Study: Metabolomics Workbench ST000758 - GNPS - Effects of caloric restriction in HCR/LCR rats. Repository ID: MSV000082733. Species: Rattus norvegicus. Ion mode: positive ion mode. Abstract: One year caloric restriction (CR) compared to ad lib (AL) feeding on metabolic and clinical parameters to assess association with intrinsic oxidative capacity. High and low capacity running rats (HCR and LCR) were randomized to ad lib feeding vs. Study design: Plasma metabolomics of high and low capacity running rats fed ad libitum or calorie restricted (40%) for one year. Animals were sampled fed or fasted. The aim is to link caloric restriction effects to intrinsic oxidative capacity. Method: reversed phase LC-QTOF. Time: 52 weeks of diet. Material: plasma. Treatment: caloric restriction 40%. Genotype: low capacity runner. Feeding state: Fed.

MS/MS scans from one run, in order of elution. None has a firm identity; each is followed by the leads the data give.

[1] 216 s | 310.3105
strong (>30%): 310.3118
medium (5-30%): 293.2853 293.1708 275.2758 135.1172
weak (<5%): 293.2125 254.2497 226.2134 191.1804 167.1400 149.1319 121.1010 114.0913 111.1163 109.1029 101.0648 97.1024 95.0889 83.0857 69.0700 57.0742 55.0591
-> Ion formula C20H40NO+; adduct and structure open. (p = 0.91).
Peak assignments: 310.3118 C20H40NO+ precursor | 293.2853 C20H37O+ | 275.2758 C20H35+ | 254.2497 C16H32NO+ | 149.1319 C11H17+ | 135.1172 C10H15+ | 121.1010 C9H13+ | 114.0913 C6H12NO+ | 111.1163 C8H15+ | 97.1024 C7H13+ | 83.0857 C6H11+ | 69.0700 C5H9+

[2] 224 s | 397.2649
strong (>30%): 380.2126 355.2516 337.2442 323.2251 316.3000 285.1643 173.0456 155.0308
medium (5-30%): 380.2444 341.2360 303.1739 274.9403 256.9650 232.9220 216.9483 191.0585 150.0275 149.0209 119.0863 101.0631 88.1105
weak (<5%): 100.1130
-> Neutral losses: C2H4O2 to 337.2442. Small ions: 119.0863 C9H11+.

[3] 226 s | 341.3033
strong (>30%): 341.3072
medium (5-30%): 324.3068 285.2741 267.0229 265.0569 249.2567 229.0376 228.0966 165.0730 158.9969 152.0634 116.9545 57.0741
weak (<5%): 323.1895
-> Best ion formula, uncertain: C21H41O3+. This scan alone may not settle the call.

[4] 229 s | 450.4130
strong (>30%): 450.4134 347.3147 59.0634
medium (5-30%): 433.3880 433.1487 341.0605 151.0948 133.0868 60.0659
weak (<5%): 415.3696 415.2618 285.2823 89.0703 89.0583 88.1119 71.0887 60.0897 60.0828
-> Best ion formula, uncertain: C25H56NO5+. (p = 0.61).
Peak assignments: 450.4134 C25H56NO5+ precursor | 433.3880 C25H53O5+ | 347.3147 C20H43O4+

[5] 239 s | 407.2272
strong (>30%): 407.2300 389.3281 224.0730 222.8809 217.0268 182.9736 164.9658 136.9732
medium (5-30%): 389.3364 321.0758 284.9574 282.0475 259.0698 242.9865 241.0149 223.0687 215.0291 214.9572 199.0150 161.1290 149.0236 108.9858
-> Best ion formula, uncertain: C20H39O4S2+.

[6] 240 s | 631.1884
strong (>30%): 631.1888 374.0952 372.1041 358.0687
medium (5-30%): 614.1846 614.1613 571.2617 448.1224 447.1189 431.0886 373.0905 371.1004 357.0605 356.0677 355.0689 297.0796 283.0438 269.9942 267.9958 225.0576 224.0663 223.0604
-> Ranked ion formulas (unconfirmed): C29H35N4O8S2+, score 0.18.

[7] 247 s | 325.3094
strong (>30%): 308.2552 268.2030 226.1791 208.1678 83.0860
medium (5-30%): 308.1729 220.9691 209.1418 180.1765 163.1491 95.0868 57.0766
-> Small ions: 95.0868 C7H11+, 83.0860 C6H11+.

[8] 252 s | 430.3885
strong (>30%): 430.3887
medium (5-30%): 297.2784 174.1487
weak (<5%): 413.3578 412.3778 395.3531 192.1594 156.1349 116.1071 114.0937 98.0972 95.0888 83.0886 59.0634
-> Likely formula C25H51NO4 ([M+H]+, ion C25H52NO4+). Likely class: Fatty Acyls. This scan alone may not settle the call. (p = 0.90).
Candidates for C25H51NO4 [M+H]+, with the chance of each: CCCCCCCCCCCCCCCC(=O)OC(C)CN(CC(C)O)CC(C)O (in silico) (16%) | other (84%)
Peak assignments: 430.3887 C25H52NO4+ precursor | 412.3778 C25H50NO3+ | 395.3531 C25H47O3+ | 297.2784 C19H37O2+ | 192.1594 C9H22NO3+ | 174.1487 C9H20NO2+ | 116.1071 C6H14NO+ | 98.0972 C6H12N+
